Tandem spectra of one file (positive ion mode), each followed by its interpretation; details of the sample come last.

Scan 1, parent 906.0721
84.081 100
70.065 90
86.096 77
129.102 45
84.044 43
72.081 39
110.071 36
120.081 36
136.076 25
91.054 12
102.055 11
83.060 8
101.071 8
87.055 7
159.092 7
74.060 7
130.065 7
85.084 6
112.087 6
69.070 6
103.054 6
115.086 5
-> By mass alone: 129.102 C6H13N2O+, 120.081 C8H10N+, 110.071 C5H8N3+, 86.096 C5H12N+, 84.081 C5H10N+, 84.044 C4H6NO+, 72.081 C4H10N+, 70.065 C4H8N+. Commonly read as 120.081 (phenylalanine immonium), 110.071 (histidine immonium), 86.096 (leucine or isoleucine immonium), though other structures fit. Formula: undetermined. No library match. Eluted at 152 s.

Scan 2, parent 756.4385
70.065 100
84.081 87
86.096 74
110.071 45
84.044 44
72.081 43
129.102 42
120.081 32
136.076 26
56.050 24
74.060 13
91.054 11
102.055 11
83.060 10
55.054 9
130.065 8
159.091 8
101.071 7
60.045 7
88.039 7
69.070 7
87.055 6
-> By mass alone: 129.102 C6H13N2O+, 120.081 C8H10N+, 110.071 C5H8N3+, 86.096 C5H12N+, 84.081 C5H10N+, 84.044 C4H6NO+, 72.081 C4H10N+, 70.065 C4H8N+. Commonly read as 120.081 (phenylalanine immonium), 110.071 (histidine immonium), 86.096 (leucine or isoleucine immonium), though other structures fit. Formula: undetermined. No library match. Eluted at 154 s.

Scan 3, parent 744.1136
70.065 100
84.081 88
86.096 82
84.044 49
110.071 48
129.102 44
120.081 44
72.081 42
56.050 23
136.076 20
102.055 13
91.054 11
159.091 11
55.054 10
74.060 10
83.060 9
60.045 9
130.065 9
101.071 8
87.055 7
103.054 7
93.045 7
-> By mass alone: 129.102 C6H13N2O+, 120.081 C8H10N+, 110.071 C5H8N3+, 86.096 C5H12N+, 84.081 C5H10N+, 84.044 C4H6NO+, 72.081 C4H10N+, 70.065 C4H8N+. Commonly read as 120.081 (phenylalanine immonium), 110.071 (histidine immonium), 86.096 (leucine or isoleucine immonium), though other structures fit. Formula candidates: C31H26N3O19+ (100% of fragment height). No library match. Eluted at 157 s.

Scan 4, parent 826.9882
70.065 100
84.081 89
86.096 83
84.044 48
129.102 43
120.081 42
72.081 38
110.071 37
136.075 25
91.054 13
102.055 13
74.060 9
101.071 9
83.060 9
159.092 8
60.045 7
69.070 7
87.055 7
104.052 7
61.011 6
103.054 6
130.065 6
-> By mass alone: 129.102 C6H13N2O+, 120.081 C8H10N+, 110.071 C5H8N3+, 86.096 C5H12N+, 84.081 C5H10N+, 84.044 C4H6NO+, 72.081 C4H10N+, 70.065 C4H8N+. Commonly read as 120.081 (phenylalanine immonium), 110.071 (histidine immonium), 86.096 (leucine or isoleucine immonium), though other structures fit. Formula: undetermined. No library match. Eluted at 158 s.

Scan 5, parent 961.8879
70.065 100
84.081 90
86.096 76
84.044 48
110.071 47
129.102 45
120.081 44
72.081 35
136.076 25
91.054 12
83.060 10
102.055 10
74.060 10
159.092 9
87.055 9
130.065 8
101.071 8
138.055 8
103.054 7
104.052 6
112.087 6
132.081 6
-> By mass alone: 129.102 C6H13N2O+, 120.081 C8H10N+, 110.071 C5H8N3+, 86.096 C5H12N+, 84.081 C5H10N+, 84.044 C4H6NO+, 72.081 C4H10N+, 70.065 C4H8N+. Commonly read as 120.081 (phenylalanine immonium), 110.071 (histidine immonium), 86.096 (leucine or isoleucine immonium), though other structures fit. Formula: undetermined. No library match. Eluted at 159 s.

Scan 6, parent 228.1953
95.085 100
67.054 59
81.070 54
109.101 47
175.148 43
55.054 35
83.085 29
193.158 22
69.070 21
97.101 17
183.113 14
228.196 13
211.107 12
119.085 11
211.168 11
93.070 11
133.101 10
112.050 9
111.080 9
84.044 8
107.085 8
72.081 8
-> Precursor loses NH3 to 211.168, H2O + NH3 to 193.158. Peaks explained: 109.101 C8H13+, 95.085 C7H11+, 81.070 C6H9+, 67.054 C5H7+. Ion formula probably C13H26NO2+. Class: Fatty Acyls. Eluted at 160 s.

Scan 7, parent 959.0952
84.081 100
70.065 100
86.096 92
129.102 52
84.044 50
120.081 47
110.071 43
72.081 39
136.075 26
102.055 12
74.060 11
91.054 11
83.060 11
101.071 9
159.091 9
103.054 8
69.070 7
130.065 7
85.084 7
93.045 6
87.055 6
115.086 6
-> By mass alone: 129.102 C6H13N2O+, 120.081 C8H10N+, 110.071 C5H8N3+, 86.096 C5H12N+, 84.081 C5H10N+, 84.044 C4H6NO+, 72.081 C4H10N+, 70.065 C4H8N+. Commonly read as 120.081 (phenylalanine immonium), 110.071 (histidine immonium), 86.096 (leucine or isoleucine immonium), though other structures fit. Formula: undetermined. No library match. Eluted at 162 s.

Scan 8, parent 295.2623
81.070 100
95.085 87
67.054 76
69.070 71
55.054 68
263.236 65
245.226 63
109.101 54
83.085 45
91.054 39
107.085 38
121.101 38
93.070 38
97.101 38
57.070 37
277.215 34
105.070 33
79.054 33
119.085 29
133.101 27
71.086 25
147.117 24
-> Precursor loses CH4O to 263.236. Fragment formulas: 95.085 C7H11+, 81.070 C6H9+. Tentatively the lipid FA 18:1;O methyl ester (C19H36O3, [M+H-H2O]+). Eluted at 163 s.

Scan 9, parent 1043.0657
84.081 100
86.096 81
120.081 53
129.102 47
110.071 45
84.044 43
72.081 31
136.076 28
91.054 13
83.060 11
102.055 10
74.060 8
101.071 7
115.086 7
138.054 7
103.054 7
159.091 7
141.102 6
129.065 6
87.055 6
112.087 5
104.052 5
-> By mass alone: 136.076 C8H10NO+, 129.102 C6H13N2O+, 120.081 C8H10N+, 110.071 C5H8N3+, 86.096 C5H12N+, 84.081 C5H10N+, 84.044 C4H6NO+, 72.081 C4H10N+. Commonly read as 136.076 (tyrosine immonium), 120.081 (phenylalanine immonium), 110.071 (histidine immonium), though other structures fit. Formula: undetermined. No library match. Eluted at 167 s.

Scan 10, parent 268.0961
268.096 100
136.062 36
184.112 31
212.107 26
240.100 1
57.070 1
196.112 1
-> The ion is C16H14NO3+. Class: Coumarins and derivatives. May be an in-source fragment. Eluted at 168 s.

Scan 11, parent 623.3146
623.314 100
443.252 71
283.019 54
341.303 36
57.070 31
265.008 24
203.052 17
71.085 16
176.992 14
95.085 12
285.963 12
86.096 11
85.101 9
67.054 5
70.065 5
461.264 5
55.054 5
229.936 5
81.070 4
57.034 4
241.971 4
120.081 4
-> Precursor loses C6H12O6 to 443.252. By mass alone: 95.085 C7H11+, 86.096 C5H12N+, 85.101 C6H13+, 71.085 C5H11+, 70.065 C4H8N+, 67.054 C5H7+, 57.070 C4H9+, 55.054 C4H7+. Commonly read as 86.096 (leucine or isoleucine immonium), though other structures fit. Formula: undetermined. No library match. Eluted at 176 s.

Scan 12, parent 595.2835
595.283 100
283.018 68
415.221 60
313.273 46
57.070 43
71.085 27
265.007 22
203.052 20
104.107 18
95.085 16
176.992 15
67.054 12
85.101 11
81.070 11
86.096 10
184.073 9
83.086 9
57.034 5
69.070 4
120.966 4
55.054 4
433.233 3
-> Precursor loses C6H12O6 to 415.221. By mass alone: 104.107 C5H14NO+, 95.085 C7H11+, 86.096 C5H12N+, 85.101 C6H13+, 81.070 C6H9+, 71.085 C5H11+, 67.054 C5H7+, 57.070 C4H9+. Commonly read as 104.107 (choline), though other structures fit. Formula: undetermined. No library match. Eluted at 186 s.

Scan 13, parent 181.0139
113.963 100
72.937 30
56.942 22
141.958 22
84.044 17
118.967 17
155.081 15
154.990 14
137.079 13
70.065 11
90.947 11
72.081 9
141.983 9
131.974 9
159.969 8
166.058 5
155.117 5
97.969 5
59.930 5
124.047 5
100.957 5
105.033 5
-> Reads as inorganic or metal-containing ion. Eluted at 188 s.

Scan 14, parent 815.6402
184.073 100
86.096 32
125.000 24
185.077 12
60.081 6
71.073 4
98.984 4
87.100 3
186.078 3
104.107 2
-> By mass alone: 86.096 C5H12N+, 60.081 C3H10N+. Formula: undetermined. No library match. Eluted at 256 s.

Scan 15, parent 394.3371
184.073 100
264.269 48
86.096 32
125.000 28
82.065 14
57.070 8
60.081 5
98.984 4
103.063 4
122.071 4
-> By mass alone: 86.096 C5H12N+, 82.065 C5H8N+, 60.081 C3H10N+, 57.070 C4H9+. Formula: undetermined. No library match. Eluted at 331 s.

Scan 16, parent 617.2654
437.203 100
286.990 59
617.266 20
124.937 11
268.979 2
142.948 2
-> Precursor loses C6H12O6 to 437.203. Formula candidates: C26H51O10P2S+ (95% of fragment height). Top candidate: [M+H]+ of C26H50O10P2S. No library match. Eluted at 337 s.

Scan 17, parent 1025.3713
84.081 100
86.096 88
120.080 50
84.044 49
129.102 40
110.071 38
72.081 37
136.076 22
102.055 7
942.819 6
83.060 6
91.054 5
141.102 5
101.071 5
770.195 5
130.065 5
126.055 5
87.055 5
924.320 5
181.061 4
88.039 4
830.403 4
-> By mass alone: 136.076 C8H10NO+, 129.102 C6H13N2O+, 120.080 C8H10N+, 110.071 C5H8N3+, 86.096 C5H12N+, 84.081 C5H10N+, 84.044 C4H6NO+, 72.081 C4H10N+. Commonly read as 136.076 (tyrosine immonium), 120.080 (phenylalanine immonium), 110.071 (histidine immonium), though other structures fit. Formula: undetermined. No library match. Eluted at 349 s.

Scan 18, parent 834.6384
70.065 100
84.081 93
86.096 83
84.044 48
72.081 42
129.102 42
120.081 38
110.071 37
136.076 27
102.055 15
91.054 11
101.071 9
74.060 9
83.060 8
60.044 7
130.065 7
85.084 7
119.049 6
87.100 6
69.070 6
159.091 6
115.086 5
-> By mass alone: 129.102 C6H13N2O+, 120.081 C8H10N+, 110.071 C5H8N3+, 86.096 C5H12N+, 84.081 C5H10N+, 84.044 C4H6NO+, 72.081 C4H10N+, 70.065 C4H8N+. Commonly read as 120.081 (phenylalanine immonium), 110.071 (histidine immonium), 86.096 (leucine or isoleucine immonium), though other structures fit. Formula: undetermined. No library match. Eluted at 357 s.

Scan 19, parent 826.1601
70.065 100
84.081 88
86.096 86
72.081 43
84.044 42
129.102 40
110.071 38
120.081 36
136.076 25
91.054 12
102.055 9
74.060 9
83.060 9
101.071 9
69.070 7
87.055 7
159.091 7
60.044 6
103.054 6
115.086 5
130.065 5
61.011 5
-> By mass alone: 129.102 C6H13N2O+, 120.081 C8H10N+, 110.071 C5H8N3+, 86.096 C5H12N+, 84.081 C5H10N+, 84.044 C4H6NO+, 72.081 C4H10N+, 70.065 C4H8N+. Commonly read as 120.081 (phenylalanine immonium), 110.071 (histidine immonium), 86.096 (leucine or isoleucine immonium), though other structures fit. Formula: undetermined. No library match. Eluted at 357 s.

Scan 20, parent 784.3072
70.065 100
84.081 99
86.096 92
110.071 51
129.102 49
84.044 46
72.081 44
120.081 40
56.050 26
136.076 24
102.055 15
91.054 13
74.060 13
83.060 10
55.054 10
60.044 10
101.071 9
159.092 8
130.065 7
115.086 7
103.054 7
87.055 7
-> By mass alone: 129.102 C6H13N2O+, 120.081 C8H10N+, 110.071 C5H8N3+, 86.096 C5H12N+, 84.081 C5H10N+, 84.044 C4H6NO+, 72.081 C4H10N+, 70.065 C4H8N+. Commonly read as 120.081 (phenylalanine immonium), 110.071 (histidine immonium), 86.096 (leucine or isoleucine immonium), though other structures fit. Formula: undetermined. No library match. Eluted at 361 s.

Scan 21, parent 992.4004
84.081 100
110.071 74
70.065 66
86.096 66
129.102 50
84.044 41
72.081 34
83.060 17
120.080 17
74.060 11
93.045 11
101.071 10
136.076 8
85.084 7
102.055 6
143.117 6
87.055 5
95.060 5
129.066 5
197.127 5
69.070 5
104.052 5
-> By mass alone: 129.102 C6H13N2O+, 110.071 C5H8N3+, 86.096 C5H12N+, 84.081 C5H10N+, 84.044 C4H6NO+, 83.060 C4H7N2+, 72.081 C4H10N+, 70.065 C4H8N+. Commonly read as 110.071 (histidine immonium), 86.096 (leucine or isoleucine immonium), 84.081 (lysine or pipecolate immonium), though other structures fit. Formula: undetermined. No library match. Eluted at 369 s.

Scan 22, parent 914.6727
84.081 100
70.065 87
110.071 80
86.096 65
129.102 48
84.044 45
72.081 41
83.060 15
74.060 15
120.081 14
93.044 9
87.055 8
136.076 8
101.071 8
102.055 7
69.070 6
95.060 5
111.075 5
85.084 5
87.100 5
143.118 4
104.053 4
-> By mass alone: 129.102 C6H13N2O+, 110.071 C5H8N3+, 86.096 C5H12N+, 84.081 C5H10N+, 84.044 C4H6NO+, 83.060 C4H7N2+, 72.081 C4H10N+, 70.065 C4H8N+. Commonly read as 110.071 (histidine immonium), 86.096 (leucine or isoleucine immonium), 84.081 (lysine or pipecolate immonium), though other structures fit. Formula: undetermined. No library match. Eluted at 370 s.

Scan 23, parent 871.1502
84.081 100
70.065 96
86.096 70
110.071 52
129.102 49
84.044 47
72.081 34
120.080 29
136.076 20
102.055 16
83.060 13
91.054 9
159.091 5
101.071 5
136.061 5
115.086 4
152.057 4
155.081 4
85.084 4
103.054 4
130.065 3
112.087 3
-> By mass alone: 129.102 C6H13N2O+, 120.080 C8H10N+, 110.071 C5H8N3+, 86.096 C5H12N+, 84.081 C5H10N+, 84.044 C4H6NO+, 72.081 C4H10N+, 70.065 C4H8N+. Commonly read as 120.080 (phenylalanine immonium), 110.071 (histidine immonium), 86.096 (leucine or isoleucine immonium), though other structures fit. Formula: undetermined. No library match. Eluted at 370 s.

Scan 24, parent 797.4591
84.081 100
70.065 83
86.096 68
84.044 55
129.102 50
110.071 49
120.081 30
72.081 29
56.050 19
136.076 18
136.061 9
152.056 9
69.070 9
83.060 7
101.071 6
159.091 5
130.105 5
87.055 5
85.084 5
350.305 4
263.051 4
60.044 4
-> By mass alone: 129.102 C6H13N2O+, 120.081 C8H10N+, 110.071 C5H8N3+, 86.096 C5H12N+, 84.081 C5H10N+, 84.044 C4H6NO+, 72.081 C4H10N+, 70.065 C4H8N+. Commonly read as 120.081 (phenylalanine immonium), 110.071 (histidine immonium), 86.096 (leucine or isoleucine immonium), though other structures fit. Formula: undetermined. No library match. Eluted at 373 s.

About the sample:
Acquired on: Q Exactive
Run type: blank
Method: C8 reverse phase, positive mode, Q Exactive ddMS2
Project: Mice GIMap Small-Intestine Positive
